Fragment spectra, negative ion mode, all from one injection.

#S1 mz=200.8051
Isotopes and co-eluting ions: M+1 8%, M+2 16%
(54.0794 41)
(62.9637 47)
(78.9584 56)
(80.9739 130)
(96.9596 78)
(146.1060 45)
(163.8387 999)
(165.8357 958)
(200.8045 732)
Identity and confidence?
Likely inorganic or metal-containing ion. Confidence 0.80. Retention 1.8 min. CE 35.

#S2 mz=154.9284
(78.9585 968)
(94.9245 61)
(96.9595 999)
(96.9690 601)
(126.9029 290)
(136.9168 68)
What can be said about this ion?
Likely inorganic or metal-containing ion. Confidence 0.80. The spectrum may be mixed. Retention 1.8 min. CE 35.

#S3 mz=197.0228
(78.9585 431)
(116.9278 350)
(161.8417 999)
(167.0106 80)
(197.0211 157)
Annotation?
Likely inorganic or metal-containing ion. Confidence 0.80. The spectrum may be mixed. Retention 1.8 min. CE 35.

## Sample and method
Species: Homo sapiens
Instrument: Thermo Fusion Tribrid Orbitrap
Clinical group: ulcerative colitis
Material: colon biopsy
Treatment: after FMT-AID
Sample: sample source: Biopsy; chromatography: Reversed phase; ACQUITY UPLC CSH C18 (100 x 1 mm, 1.7 um); factor: Post-FMT
Project: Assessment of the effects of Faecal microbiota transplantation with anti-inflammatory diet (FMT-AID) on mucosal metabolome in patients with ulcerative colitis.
